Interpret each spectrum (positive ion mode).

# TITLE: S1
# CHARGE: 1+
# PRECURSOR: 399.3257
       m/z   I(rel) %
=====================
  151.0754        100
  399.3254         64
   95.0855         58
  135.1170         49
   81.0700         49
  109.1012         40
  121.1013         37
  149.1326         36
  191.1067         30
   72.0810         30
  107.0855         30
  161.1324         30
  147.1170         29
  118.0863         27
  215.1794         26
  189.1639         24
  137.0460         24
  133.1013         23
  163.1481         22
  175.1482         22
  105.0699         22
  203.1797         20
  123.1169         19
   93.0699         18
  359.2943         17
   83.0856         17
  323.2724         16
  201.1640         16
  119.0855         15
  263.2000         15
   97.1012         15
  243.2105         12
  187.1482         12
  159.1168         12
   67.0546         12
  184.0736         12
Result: Ion formula probably C27H43O2+. A better scan would help confirm this. It comes off at 5.4 min.

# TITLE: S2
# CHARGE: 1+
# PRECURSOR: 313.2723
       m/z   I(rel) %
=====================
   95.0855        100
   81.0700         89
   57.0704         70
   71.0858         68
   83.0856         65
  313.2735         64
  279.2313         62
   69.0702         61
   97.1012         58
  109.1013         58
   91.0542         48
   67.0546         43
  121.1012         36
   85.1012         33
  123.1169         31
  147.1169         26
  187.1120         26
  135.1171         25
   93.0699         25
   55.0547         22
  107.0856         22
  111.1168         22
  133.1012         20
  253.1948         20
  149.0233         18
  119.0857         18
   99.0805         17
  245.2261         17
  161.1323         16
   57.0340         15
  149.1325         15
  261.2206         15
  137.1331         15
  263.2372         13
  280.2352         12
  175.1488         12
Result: Likely formula C19H36O3 ([M+H]+, ion C19H37O3+). A better scan would help confirm this. It comes off at 5.4 min.

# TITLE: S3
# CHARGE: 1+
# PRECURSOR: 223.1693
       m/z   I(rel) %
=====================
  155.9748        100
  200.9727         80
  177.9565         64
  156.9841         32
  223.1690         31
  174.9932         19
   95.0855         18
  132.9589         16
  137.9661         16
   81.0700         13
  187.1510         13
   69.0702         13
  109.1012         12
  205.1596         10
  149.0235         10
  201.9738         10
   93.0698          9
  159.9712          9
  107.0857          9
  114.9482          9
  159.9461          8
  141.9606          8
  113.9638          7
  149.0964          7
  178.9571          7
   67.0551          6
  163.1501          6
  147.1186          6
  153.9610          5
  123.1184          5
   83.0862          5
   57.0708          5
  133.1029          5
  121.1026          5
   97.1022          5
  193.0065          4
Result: Ion formula C14H23O2+; adduct and structure open. A better scan would help confirm this. Much of the strong signal is not assigned to this ion. It comes off at 5.4 min.

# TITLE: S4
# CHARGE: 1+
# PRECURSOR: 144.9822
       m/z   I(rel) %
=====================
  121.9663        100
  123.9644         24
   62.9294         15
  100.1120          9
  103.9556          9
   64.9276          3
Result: Reads as inorganic or metal-containing ion. It comes off at 5.4 min.

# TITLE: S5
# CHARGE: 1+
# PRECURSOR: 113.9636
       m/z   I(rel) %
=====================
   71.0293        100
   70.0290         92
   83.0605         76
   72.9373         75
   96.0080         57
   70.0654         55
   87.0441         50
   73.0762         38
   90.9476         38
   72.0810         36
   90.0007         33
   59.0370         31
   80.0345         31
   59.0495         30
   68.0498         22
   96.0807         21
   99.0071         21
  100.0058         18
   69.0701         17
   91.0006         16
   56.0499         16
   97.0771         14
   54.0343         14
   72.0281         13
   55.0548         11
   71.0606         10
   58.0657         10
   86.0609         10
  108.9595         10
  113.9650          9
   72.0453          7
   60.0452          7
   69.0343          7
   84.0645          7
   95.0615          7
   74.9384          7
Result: Likely iron adduct ion: FeC2H4NO+. It comes off at 5.5 min.

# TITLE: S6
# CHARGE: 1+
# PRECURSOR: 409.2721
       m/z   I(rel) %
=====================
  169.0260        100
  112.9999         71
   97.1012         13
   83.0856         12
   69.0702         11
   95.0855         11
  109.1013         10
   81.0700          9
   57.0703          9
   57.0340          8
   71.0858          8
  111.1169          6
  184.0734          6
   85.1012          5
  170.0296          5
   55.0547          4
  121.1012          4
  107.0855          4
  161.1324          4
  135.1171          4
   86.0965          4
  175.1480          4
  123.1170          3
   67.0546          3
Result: Likely formula C20H41O6P ([M+H]+, ion C20H42O6P+). It comes off at 5.5 min.
Possible structures for C20H41O6P [M+H]+ (probability): CCCCCCCCCCCCCCCC1OCC(COP(=O)(O)OC)O1 (in silico): 0.19; other: 0.81

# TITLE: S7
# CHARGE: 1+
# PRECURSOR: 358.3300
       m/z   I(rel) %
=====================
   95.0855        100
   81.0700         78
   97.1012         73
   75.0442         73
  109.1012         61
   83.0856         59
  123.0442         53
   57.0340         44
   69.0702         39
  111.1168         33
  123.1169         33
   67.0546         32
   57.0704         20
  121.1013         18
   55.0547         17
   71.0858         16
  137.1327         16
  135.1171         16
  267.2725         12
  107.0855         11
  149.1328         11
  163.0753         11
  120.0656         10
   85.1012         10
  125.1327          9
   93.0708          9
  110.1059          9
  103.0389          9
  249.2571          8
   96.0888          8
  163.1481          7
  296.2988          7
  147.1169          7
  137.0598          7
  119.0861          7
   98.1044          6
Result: Likely formula C21H40O3 ([M+NH4]+, ion C21H44NO3+). It comes off at 5.5 min.

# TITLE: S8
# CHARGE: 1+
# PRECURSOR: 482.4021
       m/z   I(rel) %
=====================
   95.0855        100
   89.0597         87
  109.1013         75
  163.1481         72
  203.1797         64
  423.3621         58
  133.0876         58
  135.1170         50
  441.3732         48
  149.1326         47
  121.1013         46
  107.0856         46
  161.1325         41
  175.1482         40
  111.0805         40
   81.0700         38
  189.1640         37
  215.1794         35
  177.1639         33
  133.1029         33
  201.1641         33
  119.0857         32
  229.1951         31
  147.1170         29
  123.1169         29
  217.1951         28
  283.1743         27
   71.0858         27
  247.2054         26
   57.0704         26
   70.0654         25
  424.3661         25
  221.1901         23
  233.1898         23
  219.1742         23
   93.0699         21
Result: Ion formula C25H56NO7+; adduct and structure open. Likely class: Organooxygen compounds. A better scan would help confirm this. It comes off at 5.6 min.

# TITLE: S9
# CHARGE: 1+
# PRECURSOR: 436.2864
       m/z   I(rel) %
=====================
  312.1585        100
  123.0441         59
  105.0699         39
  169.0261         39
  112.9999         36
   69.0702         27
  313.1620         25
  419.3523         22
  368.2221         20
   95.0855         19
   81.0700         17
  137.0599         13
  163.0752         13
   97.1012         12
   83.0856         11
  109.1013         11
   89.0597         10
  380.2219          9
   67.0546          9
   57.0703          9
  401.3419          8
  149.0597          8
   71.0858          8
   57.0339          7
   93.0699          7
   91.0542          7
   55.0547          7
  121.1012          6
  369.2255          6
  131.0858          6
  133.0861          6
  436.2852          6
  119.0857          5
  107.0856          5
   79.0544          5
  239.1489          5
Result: Neutral losses: C5H8 to 368.2221. Likely formula C28H37NO3 ([M+H]+, ion C28H38NO3+). A better scan would help confirm this. It comes off at 5.5 min.

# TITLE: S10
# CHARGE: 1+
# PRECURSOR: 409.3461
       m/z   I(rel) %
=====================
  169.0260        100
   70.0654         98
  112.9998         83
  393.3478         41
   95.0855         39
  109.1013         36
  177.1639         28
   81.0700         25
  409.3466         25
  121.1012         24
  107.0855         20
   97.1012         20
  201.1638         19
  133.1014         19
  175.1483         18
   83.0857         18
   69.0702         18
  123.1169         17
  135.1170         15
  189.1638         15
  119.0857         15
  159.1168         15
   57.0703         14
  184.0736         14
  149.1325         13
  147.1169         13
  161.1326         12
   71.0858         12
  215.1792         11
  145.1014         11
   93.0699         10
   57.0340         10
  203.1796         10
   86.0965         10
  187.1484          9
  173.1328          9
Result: Low-mass fragments fit 121.1012 C9H13+, 109.1013 C8H13+, 95.0855 C7H11+, 81.0700 C6H9+, 70.0654 C4H8N+. Often a marker: 70.0654 (proline immonium); isomers are possible. Formula: undetermined. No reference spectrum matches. It comes off at 5.6 min.

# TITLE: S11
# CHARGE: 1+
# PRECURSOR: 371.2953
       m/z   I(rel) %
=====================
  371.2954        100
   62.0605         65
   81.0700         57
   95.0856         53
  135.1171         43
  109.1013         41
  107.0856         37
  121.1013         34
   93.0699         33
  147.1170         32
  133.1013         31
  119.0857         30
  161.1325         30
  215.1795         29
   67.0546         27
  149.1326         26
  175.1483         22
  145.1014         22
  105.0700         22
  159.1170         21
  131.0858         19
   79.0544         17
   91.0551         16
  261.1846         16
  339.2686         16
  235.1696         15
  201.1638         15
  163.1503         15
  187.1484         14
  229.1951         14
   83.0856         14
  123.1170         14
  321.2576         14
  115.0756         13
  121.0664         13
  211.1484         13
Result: Neutral losses: CH4O to 339.2686. Ion formula C25H39O2+; adduct and structure open. Likely class: Steroids and steroid derivatives. It comes off at 5.4 min.
Possible structures for C25H42O4 [M+H-2H2O]+ (probability): CC(CC(C)C1CCC2C3C(O)CC4CC(O)CCC4(C)C3CCC12C)C(=O)O: 0.08; Homochenodeoxycholic acid, CC(CCCC(=O)O)C1CCC2C3C(O)CC4CC(O)CCC4(C)C3CCC12C: 0.05; other: 0.87

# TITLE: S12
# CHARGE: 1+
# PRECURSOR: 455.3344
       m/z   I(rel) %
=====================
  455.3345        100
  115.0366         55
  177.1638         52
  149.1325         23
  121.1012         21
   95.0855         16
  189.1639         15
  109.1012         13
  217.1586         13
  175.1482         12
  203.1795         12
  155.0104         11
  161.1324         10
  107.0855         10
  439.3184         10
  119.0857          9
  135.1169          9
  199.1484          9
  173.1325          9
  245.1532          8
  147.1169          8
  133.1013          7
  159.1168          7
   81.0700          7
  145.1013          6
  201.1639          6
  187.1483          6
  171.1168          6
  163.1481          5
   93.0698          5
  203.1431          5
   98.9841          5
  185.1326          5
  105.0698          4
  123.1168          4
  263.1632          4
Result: Likely formula C24H48O6 ([M+Na]+, ion C24H48NaO6+). It comes off at 5.5 min.

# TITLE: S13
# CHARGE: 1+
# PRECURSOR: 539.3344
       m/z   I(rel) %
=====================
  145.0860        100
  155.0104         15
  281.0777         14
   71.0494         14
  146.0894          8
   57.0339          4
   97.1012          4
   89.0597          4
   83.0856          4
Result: Ion formula probably C26H52O9P+. It comes off at 5.5 min.

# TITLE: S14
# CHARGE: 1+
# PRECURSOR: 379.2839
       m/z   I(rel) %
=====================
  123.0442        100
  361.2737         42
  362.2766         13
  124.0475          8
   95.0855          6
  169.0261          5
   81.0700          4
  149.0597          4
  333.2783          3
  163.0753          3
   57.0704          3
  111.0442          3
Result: Neutral losses: H2O to 361.2737. Ion formula probably C23H39O4+. A better scan would help confirm this. It comes off at 5.4 min.

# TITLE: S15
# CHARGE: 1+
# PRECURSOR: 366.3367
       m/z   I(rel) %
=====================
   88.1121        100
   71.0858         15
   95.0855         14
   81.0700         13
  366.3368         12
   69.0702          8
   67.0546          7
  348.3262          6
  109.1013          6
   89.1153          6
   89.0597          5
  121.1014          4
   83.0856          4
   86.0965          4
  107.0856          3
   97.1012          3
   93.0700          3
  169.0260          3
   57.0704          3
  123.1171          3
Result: Likely formula C23H43NO2 ([M+H]+, ion C23H44NO2+). It comes off at 5.4 min.
Possible structures for C23H43NO2 [M+H]+ (probability): N-pentyl-11-[(2S,3R)-3-pentyloxiran-2-yl]undec-9-enamide, CCCCCNC(=O)CCCCCCCC=CCC1OC1CCCCC: 0.23; other: 0.77

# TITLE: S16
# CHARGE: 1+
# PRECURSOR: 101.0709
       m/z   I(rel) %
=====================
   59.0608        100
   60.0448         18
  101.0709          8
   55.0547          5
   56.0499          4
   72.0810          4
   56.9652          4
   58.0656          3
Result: Neutral losses: C2H2O to 59.0608. Likely formula C4H8N2O ([M+H]+, ion C4H9N2O+). It comes off at 5.6 min.
Possible structures for C4H8N2O [M+H]+ (probability): N-(1-aminoethenyl)acetamide, C=C(N)NC(C)=O: 0.19; N-(methyliminomethyl)acetamide, CN=CNC(C)=O: 0.07; other: 0.74

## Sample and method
Sample origin: Mus musculus
MS platform: Q-Exactive
Preparation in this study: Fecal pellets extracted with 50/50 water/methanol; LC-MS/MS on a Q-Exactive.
Sample metadata: latitude and longitude as deposited: 32.84 N, 117.26 W; dose: 6 weeks; material: feces; genotype: LDLR knockout; extract: 50/50 water/methanol; cage: 7; setting: On counter; treatment: room air control; medium: high-fat diet; time: collection 1
Dataset: Mouse Fecal Metabolites
